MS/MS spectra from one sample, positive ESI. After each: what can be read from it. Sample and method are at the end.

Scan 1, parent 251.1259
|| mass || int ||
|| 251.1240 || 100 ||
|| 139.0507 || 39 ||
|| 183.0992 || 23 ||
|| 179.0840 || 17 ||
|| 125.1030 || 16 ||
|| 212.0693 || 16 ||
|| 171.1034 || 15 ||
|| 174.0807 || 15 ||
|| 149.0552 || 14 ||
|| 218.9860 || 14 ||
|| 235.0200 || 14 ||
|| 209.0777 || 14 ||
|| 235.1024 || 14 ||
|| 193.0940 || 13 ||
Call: Best ion formula, uncertain: C12H20NaO4+. RT 59 s.

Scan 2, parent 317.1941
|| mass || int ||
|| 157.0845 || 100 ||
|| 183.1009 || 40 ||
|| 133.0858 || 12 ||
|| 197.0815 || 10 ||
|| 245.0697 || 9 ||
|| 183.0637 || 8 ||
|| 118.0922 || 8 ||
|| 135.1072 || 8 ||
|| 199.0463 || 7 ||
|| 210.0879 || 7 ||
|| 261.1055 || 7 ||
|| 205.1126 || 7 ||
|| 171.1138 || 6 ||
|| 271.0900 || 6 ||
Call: No confident match or formula. RT 60 s.

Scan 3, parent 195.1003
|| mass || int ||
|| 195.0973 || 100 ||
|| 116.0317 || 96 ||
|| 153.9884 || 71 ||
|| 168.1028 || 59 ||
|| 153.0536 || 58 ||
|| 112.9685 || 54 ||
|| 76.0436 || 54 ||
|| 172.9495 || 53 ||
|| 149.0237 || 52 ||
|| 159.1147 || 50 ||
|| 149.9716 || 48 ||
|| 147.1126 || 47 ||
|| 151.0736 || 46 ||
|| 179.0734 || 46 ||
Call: Losses from the precursor: C3H6 to 153.0536. RT 60 s.

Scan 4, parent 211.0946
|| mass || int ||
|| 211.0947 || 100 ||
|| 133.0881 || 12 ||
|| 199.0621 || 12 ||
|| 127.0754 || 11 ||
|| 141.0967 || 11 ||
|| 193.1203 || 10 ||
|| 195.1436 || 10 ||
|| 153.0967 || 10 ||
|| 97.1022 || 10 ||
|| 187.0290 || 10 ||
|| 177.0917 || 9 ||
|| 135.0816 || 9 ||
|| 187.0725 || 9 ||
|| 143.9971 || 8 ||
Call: Best ion formula, uncertain: C9H16NaO4+. This scan alone may not settle the call. RT 60 s.

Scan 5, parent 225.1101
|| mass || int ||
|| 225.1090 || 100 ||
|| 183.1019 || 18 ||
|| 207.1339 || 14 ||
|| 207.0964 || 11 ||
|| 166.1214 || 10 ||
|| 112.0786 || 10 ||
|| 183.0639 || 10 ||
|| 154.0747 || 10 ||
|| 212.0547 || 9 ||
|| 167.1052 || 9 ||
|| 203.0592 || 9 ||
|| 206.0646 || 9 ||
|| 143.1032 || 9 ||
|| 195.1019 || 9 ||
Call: Best ion formula, uncertain: C10H18NaO4+. The call may need more than this one scan. RT 61 s.

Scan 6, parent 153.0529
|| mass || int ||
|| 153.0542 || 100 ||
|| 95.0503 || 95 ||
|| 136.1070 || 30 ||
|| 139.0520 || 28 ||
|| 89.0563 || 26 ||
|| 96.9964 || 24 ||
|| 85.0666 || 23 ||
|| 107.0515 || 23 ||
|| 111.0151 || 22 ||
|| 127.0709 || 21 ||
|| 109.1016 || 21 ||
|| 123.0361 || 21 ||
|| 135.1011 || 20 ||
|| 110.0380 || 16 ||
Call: No annotation. RT 61 s.

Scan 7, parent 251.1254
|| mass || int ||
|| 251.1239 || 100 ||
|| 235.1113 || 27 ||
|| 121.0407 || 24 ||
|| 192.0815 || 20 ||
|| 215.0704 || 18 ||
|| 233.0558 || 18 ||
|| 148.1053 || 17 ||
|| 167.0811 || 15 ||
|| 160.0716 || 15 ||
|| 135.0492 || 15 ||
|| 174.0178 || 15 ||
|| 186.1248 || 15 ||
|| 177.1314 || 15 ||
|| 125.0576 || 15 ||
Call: Best ion formula, uncertain: C12H20NaO4+. This scan alone may not settle the call. Much of the strong signal is not assigned to this ion. RT 62 s.

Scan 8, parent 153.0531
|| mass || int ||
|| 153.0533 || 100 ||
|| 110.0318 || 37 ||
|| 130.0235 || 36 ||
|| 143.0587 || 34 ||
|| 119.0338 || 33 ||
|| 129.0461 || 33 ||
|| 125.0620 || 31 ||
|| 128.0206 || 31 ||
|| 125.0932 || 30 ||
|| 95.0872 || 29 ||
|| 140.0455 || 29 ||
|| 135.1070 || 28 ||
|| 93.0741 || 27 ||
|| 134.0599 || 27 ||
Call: Best ion formula, uncertain: C6H10NaO3+. This scan alone may not settle the call. Much of the strong signal is not assigned to this ion. RT 62 s.

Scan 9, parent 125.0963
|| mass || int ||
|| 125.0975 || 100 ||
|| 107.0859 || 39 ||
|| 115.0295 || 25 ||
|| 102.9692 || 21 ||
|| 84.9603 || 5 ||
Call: C8H13O+; most likely C8H12O as [M+H]+. No structure assigned. RT 62 s.

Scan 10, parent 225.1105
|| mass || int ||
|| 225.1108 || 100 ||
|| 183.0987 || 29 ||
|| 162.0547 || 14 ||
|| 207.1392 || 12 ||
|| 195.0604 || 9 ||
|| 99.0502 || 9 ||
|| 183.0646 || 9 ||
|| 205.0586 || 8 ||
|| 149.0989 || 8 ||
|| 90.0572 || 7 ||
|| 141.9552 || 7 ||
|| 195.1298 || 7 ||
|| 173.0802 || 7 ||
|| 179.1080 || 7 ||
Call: Losses from the precursor: C2H2O to 183.0987. RT 63 s.

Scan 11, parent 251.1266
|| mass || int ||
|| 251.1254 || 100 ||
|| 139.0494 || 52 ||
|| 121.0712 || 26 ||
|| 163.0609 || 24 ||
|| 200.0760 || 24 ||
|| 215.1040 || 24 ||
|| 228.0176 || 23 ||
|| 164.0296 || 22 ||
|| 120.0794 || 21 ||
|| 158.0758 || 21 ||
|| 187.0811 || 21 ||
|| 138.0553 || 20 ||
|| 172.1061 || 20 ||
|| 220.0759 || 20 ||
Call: Losses from the precursor: 2 H2O to 215.1040. RT 64 s.

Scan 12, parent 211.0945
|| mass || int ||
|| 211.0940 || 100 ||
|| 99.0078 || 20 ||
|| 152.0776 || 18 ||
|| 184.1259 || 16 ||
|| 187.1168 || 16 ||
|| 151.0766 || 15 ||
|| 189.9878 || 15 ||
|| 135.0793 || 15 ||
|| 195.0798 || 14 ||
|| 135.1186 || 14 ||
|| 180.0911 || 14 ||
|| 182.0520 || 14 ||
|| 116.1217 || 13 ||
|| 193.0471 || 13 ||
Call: Best ion formula, uncertain: C9H16NaO4+. Much of the strong signal is not assigned to this ion. RT 64 s.

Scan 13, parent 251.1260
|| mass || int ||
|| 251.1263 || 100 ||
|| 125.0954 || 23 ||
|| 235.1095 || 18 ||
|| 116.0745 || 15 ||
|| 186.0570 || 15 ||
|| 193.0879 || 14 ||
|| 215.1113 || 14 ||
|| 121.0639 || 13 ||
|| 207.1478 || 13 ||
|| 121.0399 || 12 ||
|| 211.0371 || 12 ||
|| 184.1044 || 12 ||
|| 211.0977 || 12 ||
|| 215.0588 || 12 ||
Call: Best ion formula, uncertain: C12H20NaO4+. RT 65 s.

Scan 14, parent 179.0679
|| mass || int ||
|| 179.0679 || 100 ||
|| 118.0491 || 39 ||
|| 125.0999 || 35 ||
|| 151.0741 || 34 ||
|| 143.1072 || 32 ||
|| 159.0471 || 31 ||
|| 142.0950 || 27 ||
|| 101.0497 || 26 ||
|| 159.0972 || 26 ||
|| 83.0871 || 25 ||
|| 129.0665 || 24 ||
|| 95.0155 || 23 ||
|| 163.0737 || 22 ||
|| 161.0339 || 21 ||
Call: Best ion formula, uncertain: C8H12NaO3+. This ion alone may not settle the call. Much of the strong signal is not assigned to this ion. RT 66 s.

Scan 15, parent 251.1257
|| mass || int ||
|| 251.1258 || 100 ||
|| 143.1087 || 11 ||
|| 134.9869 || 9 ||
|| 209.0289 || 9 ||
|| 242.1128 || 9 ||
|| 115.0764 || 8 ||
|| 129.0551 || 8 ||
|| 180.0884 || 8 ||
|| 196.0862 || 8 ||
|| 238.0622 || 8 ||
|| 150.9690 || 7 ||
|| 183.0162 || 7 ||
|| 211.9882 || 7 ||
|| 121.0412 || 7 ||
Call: Best ion formula, uncertain: C12H20NaO4+. This scan alone may not settle the call. RT 66 s.

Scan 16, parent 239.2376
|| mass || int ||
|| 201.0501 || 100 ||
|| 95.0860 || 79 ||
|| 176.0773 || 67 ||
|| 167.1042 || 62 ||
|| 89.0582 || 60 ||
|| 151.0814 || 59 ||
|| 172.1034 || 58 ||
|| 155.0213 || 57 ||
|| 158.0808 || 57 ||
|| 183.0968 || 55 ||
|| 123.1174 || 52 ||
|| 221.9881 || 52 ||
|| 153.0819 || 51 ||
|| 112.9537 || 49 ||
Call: Best ion formula, uncertain: C16H31O+. Much of the strong signal is not assigned to this ion. RT 66 s.

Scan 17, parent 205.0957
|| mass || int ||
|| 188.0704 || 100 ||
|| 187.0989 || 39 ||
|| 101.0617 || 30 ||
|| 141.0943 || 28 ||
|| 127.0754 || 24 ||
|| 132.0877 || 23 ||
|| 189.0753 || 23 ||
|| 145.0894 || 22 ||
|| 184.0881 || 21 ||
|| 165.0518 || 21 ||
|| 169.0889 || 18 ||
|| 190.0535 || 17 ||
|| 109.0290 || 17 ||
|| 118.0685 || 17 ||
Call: By mass alone: 109.0290 C6H5O2+. RT 66 s.

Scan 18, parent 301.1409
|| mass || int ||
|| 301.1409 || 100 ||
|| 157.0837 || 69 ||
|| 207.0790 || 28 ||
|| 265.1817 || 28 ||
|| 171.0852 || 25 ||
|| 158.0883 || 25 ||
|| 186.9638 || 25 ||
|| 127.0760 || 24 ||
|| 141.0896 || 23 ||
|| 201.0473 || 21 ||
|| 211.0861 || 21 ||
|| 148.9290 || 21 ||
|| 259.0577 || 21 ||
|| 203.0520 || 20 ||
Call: Best ion formula, uncertain: C16H22NaO4+. Much of the strong signal is not assigned to this ion. RT 67 s.

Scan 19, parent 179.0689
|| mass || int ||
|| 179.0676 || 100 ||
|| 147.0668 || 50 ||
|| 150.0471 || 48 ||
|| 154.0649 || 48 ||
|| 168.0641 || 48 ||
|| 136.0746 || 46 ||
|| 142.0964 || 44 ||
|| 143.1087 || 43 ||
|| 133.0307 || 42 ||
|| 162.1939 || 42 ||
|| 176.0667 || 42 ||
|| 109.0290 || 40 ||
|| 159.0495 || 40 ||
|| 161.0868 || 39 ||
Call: Best ion formula, uncertain: C8H12NaO3+. This ion alone may not settle the call. Much of the strong signal is not assigned to this ion. RT 67 s.

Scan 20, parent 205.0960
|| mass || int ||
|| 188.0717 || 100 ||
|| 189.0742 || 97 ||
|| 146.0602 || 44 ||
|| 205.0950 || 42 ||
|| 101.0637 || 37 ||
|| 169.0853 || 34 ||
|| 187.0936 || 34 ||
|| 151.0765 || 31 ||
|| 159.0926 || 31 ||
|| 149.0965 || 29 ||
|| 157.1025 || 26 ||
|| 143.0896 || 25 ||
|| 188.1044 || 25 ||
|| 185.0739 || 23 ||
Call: The ion is C11H13N2O2+. This scan alone may not settle the call. Much of the strong signal is not assigned to this ion. RT 68 s.

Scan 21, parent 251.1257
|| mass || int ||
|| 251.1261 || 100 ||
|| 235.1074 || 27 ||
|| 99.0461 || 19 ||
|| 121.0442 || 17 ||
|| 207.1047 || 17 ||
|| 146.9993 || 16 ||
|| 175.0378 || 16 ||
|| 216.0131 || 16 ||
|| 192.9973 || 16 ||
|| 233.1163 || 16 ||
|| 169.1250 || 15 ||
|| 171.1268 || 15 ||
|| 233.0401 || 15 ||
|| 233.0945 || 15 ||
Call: Best ion formula, uncertain: C12H20NaO4+. This scan alone may not settle the call. Much of the strong signal is not assigned to this ion. RT 68 s.

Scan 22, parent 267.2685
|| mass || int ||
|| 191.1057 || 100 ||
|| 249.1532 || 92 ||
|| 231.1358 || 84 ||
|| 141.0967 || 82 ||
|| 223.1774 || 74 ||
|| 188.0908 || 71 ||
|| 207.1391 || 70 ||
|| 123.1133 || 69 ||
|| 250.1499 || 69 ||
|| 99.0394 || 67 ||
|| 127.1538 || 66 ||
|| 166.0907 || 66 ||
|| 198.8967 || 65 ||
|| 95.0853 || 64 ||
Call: Best ion formula, uncertain: C18H35O+. Much of the strong signal is not assigned to this ion. RT 68 s.

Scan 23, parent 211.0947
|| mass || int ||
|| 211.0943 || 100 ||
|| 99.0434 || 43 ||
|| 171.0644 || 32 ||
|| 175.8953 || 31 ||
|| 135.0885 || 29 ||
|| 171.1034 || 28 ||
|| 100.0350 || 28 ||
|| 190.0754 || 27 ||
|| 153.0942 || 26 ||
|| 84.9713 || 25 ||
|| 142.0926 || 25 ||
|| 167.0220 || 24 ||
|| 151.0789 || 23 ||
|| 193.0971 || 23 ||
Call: Best ion formula, uncertain: C9H16NaO4+. Much of the strong signal is not assigned to this ion. RT 68 s.

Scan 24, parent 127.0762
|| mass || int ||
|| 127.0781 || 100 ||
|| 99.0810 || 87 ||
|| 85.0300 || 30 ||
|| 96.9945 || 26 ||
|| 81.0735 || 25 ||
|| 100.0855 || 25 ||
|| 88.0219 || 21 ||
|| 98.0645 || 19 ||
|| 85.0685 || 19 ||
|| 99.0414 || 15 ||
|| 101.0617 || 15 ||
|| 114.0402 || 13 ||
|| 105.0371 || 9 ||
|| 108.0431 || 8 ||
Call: Losses from the precursor: CO to 99.0810, C3H6 to 85.0300. By mass alone: 99.0810 C6H11O+. RT 68 s.

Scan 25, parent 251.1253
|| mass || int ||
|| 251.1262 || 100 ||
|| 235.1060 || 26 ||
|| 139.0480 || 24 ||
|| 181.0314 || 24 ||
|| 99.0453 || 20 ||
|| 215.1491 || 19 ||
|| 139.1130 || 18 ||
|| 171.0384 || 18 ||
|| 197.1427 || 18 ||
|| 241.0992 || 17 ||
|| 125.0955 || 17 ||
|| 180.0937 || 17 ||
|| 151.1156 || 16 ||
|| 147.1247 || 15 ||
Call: Best ion formula, uncertain: C12H20NaO4+. This scan alone may not settle the call. Much of the strong signal is not assigned to this ion. RT 69 s.

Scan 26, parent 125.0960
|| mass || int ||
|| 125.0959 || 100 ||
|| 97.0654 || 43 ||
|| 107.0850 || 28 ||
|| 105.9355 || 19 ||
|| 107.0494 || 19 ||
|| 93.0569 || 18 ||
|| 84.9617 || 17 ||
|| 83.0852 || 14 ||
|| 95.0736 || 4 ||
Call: C8H13O+; most likely C8H12O as [M+H]+. No structure assigned. Estimated probability 0.88. RT 69 s.
Peak assignments: m/z 83.0852 C6H11+ (loss of C2H2O); m/z 97.0654 C6H9O+ (loss of C2H4); m/z 107.0850 C8H11+ (loss of H2O); m/z 125.0959 precursor
Candidates for C8H12O [M+H]+, with the chance of each: 1,5-Octadien-3-one, C=CC(=O)CC=CCC: 0.25; 1-(2-methylcyclopent-2-en-1-yl)ethanone, CC(=O)C1CCC=C1C: 0.06; 1-(5-methylcyclopent-2-en-1-yl)ethanone, CC(=O)C1C=CCC1C: 0.04; 2-butylfuran, CCCCc1ccco1: 0.03; not listed: 0.62

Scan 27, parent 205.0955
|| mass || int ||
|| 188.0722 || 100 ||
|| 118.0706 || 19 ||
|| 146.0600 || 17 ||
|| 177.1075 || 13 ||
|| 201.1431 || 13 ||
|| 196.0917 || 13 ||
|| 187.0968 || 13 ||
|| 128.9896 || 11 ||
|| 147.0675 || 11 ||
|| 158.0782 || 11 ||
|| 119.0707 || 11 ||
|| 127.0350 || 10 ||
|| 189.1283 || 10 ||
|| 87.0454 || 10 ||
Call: Not annotated. RT 69 s.

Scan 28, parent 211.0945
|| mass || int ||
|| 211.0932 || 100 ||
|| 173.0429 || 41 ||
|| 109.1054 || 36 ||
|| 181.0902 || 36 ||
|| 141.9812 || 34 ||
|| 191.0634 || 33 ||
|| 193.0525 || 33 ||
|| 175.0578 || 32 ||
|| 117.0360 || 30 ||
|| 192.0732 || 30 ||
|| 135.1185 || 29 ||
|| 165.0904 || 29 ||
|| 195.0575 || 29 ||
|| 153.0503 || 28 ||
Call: Best ion formula, uncertain: C9H16NaO4+. This scan alone may not settle the call. Much of the strong signal is not assigned to this ion. RT 69 s.

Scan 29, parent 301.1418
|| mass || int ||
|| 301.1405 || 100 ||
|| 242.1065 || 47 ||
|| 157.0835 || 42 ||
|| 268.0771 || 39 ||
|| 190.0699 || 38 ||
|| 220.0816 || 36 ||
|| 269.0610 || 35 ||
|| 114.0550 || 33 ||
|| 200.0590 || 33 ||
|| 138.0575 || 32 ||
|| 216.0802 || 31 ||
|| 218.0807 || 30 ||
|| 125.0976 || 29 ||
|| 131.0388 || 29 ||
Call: Best ion formula, uncertain: C16H22NaO4+. This scan alone may not settle the call. Much of the strong signal is not assigned to this ion. RT 71 s.

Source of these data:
Source: Homo sapiens
Mass spectrometer: maXis
Study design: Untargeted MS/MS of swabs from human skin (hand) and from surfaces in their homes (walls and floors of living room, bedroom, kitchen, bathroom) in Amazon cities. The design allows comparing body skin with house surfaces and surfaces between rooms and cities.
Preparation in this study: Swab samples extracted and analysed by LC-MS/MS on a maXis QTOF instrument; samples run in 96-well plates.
Sample: material: skin of right hand
Project: Amazon skin and environmental samples
Keywords: Amazon, skin, environment
